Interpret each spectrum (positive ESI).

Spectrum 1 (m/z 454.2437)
313.1799 32 C20H25O3+
341.1749 35 C21H25O4+
345.1699 32 C20H25O5+
355.1914 38 C22H27O4+ (CH9NO4 lost)
359.1862 38 C21H27O5+ (C2H9NO3 lost)
373.1618 37
373.2024 74 C22H29O5+ (CH7NO3 lost)
387.1849 41
401.1992 59
405.1517 33
405.1909 37 C22H29O7+ (CH7NO lost)
419.1665 62
419.2159 100
437.1711 50
What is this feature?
Likely formula C23H32O8 ([M+NH4]+, ion C23H36NO8+). Retention 430 s.

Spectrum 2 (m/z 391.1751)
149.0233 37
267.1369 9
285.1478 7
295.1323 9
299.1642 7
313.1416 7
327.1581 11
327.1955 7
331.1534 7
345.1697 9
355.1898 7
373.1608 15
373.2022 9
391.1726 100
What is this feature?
Mass differences fit CH2O2 to 345.1697, C2H4O2 to 331.1534, CH2O2 + H2O to 327.1581. Retention 431 s.

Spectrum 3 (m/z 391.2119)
149.0234 100 C8H5O3+
171.1168 17 C13H15+
211.1119 16 C15H15O+
211.1477 34 C16H19+
273.1851 30 C18H25O2+
285.1482 15 C18H21O3+
313.1434 16 C19H21O4+ (C3H10O2 lost)
327.1584 22 C20H23O4+ (C2H8O2 lost)
345.1693 18 C20H25O5+ (C2H6O lost)
345.2063 15 C21H29O4+ (CH2O2 lost)
347.2218 30 C21H31O4+ (CO2 lost)
373.1602 35
373.2054 26
391.2138 31 C22H31O6+ (precursor)
Annotation?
Likely formula C22H30O6 ([M+H]+, ion C22H31O6+). Retention 444 s.

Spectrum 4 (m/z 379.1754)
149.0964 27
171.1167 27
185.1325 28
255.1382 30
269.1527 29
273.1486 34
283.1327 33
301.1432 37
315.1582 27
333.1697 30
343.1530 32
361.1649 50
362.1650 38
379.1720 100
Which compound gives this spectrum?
Mass differences fit H2O to 361.1649, 2 H2O to 343.1530, CH2O2 to 333.1697, CH2O2 + H2O to 315.1582. Low-mass fragments fit 171.1167 C13H15+, 149.0964 C10H13O+. Retention 448 s.

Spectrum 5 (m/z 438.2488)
269.1533 32
297.1484 35
325.1430 32 C20H21O4+
343.1545 42 C20H23O5+ (C3H13NO2 lost)
357.1694 33 C21H25O5+ (C2H11NO2 lost)
357.2072 35 C22H29O4+ (CH7NO3 lost)
361.1642 38 C20H25O6+ (C3H11NO lost)
371.1476 33
375.1799 49 C21H27O6+ (C2H9NO lost)
385.2018 37 C23H29O5+ (2 H2O + NH3 lost)
389.1557 56
403.1674 84
403.2123 64 C23H31O6+ (H2O + NH3 lost)
421.1820 100
What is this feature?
Likely formula C23H32O7 ([M+NH4]+, ion C23H36NO7+). Retention 455 s.

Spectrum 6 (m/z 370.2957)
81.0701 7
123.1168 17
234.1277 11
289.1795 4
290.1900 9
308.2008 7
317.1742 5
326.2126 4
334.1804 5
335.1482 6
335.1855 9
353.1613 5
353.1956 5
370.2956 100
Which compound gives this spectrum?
Ion formula C21H40NO4+; adduct and structure open. Retention 459 s.

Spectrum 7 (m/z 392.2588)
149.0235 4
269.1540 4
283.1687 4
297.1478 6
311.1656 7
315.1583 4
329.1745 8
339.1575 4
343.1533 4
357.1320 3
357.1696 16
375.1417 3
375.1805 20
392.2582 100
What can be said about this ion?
No confident match or formula. Retention 465 s.

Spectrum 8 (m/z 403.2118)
157.1013 38 C12H13+
183.1160 20 C14H15+
279.1747 20 C20H23O+
283.1703 34 C19H23O2+
311.1642 20 C20H23O3+ (C3H8O3 lost)
311.1979 21
325.1783 35 C21H25O3+ (C2H6O3 lost)
339.1954 30 C22H27O3+ (CH2O2 + H2O lost)
343.1550 27 C20H23O5+ (C3H8O lost)
343.1909 50 C21H27O4+ (C2H4O2 lost)
353.1740 35 C22H25O4+ (CH6O2 lost)
385.1626 42
385.2059 85
403.2118 100 C23H31O6+ (precursor)
Annotation?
Ion formula C23H31O6+; adduct and structure open. Retention 472 s.

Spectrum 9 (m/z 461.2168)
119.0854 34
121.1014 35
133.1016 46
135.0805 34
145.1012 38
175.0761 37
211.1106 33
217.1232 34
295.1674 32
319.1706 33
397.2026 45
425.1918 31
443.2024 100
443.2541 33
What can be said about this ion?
Low-mass fragments fit 145.1012 C11H13+, 135.0805 C9H11O+, 133.1016 C10H13+, 121.1014 C9H13+, 119.0854 C9H11+. Retention 474 s.

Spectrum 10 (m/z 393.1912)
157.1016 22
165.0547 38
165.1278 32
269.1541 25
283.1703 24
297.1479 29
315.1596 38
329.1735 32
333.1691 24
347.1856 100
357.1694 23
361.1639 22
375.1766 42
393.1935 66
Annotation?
Mass differences fit CH4O to 361.1639, 2 H2O to 357.1694, CH2O2 to 347.1856, C2H4O2 to 333.1691. Low-mass fragments fit 165.1278 C11H17O+, 157.1016 C12H13+. Retention 476 s.

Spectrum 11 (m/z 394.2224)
171.1162 20 C13H15+
271.1689 33 C18H23O2+
299.1634 30 C19H23O3+ (C2H9NO3 lost)
303.1585 21 C18H23O4+ (C3H9NO2 lost)
313.1789 35 C20H25O3+ (CH7NO3 lost)
317.1760 19 C19H25O4+ (C2H7NO2 lost)
327.1581 33 C20H23O4+ (CH9NO2 lost)
331.1532 26 C19H23O5+ (C2H9NO lost)
331.1902 47 C20H27O4+ (CH5NO2 lost)
341.1745 41 C21H25O4+ (2 H2O + NH3 lost)
359.1471 21
359.1854 91 C21H27O5+ (H2O + NH3 lost)
377.1564 46
377.1979 100
What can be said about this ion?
Likely formula C21H28O6 ([M+NH4]+, ion C21H32NO6+). Retention 478 s.

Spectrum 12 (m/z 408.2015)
173.0963 28 C12H13O+
250.1441 29 C14H20NO3+
313.1431 30 C19H21O4+ (C2H9NO3 lost)
327.1946 32
331.1534 36 C19H23O5+ (C2H7NO2 lost)
341.1378 29 C20H21O5+ (CH9NO2 lost)
345.1703 34 C20H25O5+ (CH5NO2 lost)
345.2067 33
359.1496 29 C20H23O6+ (CH7NO lost)
373.1645 50 C21H25O6+ (H2O + NH3 lost)
373.2069 71
391.1721 100
391.2137 36
408.2060 33 C21H30NO7+ (precursor)
Best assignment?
Ion formula C21H30NO7+; adduct and structure open. Retention 478 s.

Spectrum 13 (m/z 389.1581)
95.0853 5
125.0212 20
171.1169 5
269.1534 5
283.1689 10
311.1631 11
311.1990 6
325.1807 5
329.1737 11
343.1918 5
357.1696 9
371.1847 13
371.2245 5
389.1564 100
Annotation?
Low-mass fragments fit 171.1169 C13H15+, 95.0853 C7H11+. Retention 499 s.

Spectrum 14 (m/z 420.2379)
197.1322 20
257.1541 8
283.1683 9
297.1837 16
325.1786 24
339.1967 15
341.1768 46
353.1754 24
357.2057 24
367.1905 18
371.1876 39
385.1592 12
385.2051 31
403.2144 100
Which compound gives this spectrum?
Likely formula C23H30O6 ([M+NH4]+, ion C23H34NO6+). Retention 502 s.

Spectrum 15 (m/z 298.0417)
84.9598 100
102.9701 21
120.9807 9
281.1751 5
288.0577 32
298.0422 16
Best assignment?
Reads as inorganic or metal-containing ion. Retention 507 s.

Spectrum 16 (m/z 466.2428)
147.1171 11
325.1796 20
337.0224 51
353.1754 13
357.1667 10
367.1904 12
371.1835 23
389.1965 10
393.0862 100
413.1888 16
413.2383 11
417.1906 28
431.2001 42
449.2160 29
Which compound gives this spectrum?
Likely formula C24H32O8 ([M+NH4]+, ion C24H36NO8+). Retention 508 s.

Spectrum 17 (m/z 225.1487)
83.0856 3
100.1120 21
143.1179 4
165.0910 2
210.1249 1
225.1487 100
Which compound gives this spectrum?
Ion formula C13H21O3+; adduct and structure open. A better scan would help confirm this. Retention 509 s.

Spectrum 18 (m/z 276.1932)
81.0700 5 C6H9+
93.0696 6 C7H9+
105.0697 6 C8H9+
119.0852 8 C9H11+
121.1008 5 C9H13+
133.1010 8 C10H13+
147.1166 8 C11H15+
161.1326 11 C12H17+
171.1169 6 C13H15+
175.1479 15 C13H19+
217.1950 13
241.1946 12
259.2050 20
276.1931 100 C15H27NNaO2+ (precursor)
What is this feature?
Ion formula C15H27NNaO2+; adduct and structure open. Another ion of the same compound would help confirm this. Retention 557 s.

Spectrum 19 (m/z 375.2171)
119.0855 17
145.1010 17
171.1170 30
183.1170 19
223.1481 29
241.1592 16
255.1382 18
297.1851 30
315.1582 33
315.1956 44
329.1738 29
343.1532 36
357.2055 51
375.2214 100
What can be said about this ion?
Mass differences fit H2O to 357.2055, C2H4O2 to 315.1956. Low-mass fragments fit 171.1170 C13H15+, 145.1010 C11H13+, 119.0855 C9H11+. Retention 566 s.

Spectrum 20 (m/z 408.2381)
95.0856 7 C7H11+
271.1676 7
281.1537 7 C19H21O2+
295.1686 14 C20H23O2+
299.1994 12 C20H27O2+
313.1793 13 C20H25O3+ (C2H9NO3 lost)
327.1961 7 C21H27O3+ (CH7NO3 lost)
331.1903 14 C20H27O4+ (C2H7NO2 lost)
341.1745 14 C21H25O4+ (CH9NO2 lost)
345.2067 20 C21H29O4+ (CH5NO2 lost)
355.1905 15 C22H27O4+ (2 H2O + NH3 lost)
359.1859 19 C21H27O5+ (CH7NO lost)
373.2027 39 C22H29O5+ (H2O + NH3 lost)
391.2122 100 C22H31O6+ (NH3 lost)
Identity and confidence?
[M+NH4]+ of C22H30O6; a weak lead is COc1c(C(C)C)c(O)c(O)c2c1C(OC)C1OC(=O)C23CCCC(C)(C)C13 or something close to it. Retention 575 s.

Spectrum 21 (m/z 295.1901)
83.0858 10 C6H11+
85.0285 75 C4H5O2+
101.0234 29 C4H5O3+
133.1011 11 C10H13+
139.1118 23 C9H15O+
161.0961 10 C11H13O+
165.0545 8 C9H9O3+
175.1119 29 C12H15O+
179.1067 10 C11H15O2+
193.1223 29 C12H17O2+
203.1065 16
221.1172 100 C13H17O3+ (C4H10O lost)
239.1275 25 C13H19O4+ (C4H8 lost)
295.1896 13 C17H27O4+ (precursor)
Best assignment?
Likely formula C17H26O4 ([M+H]+, ion C17H27O4+). Retention 577 s.

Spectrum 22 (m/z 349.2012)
183.1168 64 C14H15+
184.9416 52
197.1321 30 C15H17+
229.1219 33 C15H17O2+
257.1533 31 C17H21O2+ (C3H8O3 lost)
271.1688 98 C18H23O2+ (C2H6O3 lost)
285.1855 65 C19H25O2+ (CH2O2 + H2O lost)
286.1856 49
299.1648 52 C19H23O3+ (CH6O2 lost)
313.1799 74 C20H25O3+ (2 H2O lost)
314.1848 32
317.1740 62 C19H25O4+ (CH4O lost)
331.1916 31 C20H27O4+ (H2O lost)
332.1930 100
Best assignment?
Likely formula C20H28O5 ([M+H]+, ion C20H29O5+). Retention 579 s.

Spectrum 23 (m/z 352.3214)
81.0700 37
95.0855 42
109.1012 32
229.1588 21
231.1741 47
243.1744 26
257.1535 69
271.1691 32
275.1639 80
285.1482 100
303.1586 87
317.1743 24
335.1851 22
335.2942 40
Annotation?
Likely formula C22H38O2 ([M+NH4]+, ion C22H42NO2+). Much of the strong signal is not assigned to this ion. Retention 592 s.

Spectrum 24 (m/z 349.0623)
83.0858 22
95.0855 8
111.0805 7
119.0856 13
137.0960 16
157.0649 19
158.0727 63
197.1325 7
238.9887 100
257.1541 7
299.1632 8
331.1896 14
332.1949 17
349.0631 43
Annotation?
Low-mass fragments fit 137.0960 C9H13O+, 119.0856 C9H11+, 111.0805 C7H11O+, 95.0855 C7H11+, 83.0858 C6H11+. Formula candidates: C21H14ClO3+ 0.17. Retention 595 s.

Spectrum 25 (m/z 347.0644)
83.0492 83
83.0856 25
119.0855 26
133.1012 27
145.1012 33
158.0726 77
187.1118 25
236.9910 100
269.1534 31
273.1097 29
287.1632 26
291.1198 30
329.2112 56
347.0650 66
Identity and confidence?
Low-mass fragments fit 145.1012 C11H13+, 133.1012 C10H13+, 119.0855 C9H11+, 83.0856 C6H11+, 83.0492 C5H7O+. Formula candidates: C18H20BrO2+ 0.40; C12H16N2O8P+ 0.13. Retention 596 s.

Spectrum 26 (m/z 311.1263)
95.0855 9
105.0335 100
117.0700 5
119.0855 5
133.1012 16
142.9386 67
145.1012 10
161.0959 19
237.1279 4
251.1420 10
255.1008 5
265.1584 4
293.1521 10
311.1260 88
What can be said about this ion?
Low-mass fragments fit 145.1012 C11H13+, 133.1012 C10H13+, 117.0700 C9H9+, 95.0855 C7H11+. Retention 597 s.

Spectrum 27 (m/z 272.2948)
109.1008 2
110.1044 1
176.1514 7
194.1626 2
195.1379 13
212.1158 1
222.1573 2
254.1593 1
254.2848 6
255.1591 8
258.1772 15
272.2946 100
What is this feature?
Mass differences fit H2O to 254.2848. Retention 598 s.

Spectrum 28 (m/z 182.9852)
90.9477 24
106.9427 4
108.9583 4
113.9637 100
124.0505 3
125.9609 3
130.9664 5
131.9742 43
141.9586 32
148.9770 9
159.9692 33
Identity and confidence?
Likely iron adduct ion: FeC5H7N2O2+. Retention 600 s.

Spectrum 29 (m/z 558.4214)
85.1014 19 C6H13+
89.0598 100 C4H9O2+
117.0909 4 C6H13O2+
133.0859 58 C6H13O3+
177.1122 15 C8H17O4+
215.2011 6 C13H27O2+
259.2268 4
415.2508 3
541.3902 3
What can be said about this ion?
Tentatively CCCCCCCCCOCCOCCOCCOCCOCCOCCOCCOCCOCCO (C27H56O10, [M+NH4]+). Retention 600 s.
Chance of each structure for C27H56O10 [M+NH4]+: CCCCCCCCCOCCOCCOCCOCCOCCOCCOCCOCCOCCO, p=69% | other, p=31%

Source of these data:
Source given for the study: environmental samples
Instrument: Q Exactive
Preparation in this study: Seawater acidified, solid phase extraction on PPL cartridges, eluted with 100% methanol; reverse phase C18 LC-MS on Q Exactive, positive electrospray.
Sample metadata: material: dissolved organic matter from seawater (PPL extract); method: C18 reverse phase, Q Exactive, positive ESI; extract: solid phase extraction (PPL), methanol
Title: Lab ETNP 2017 and 2018
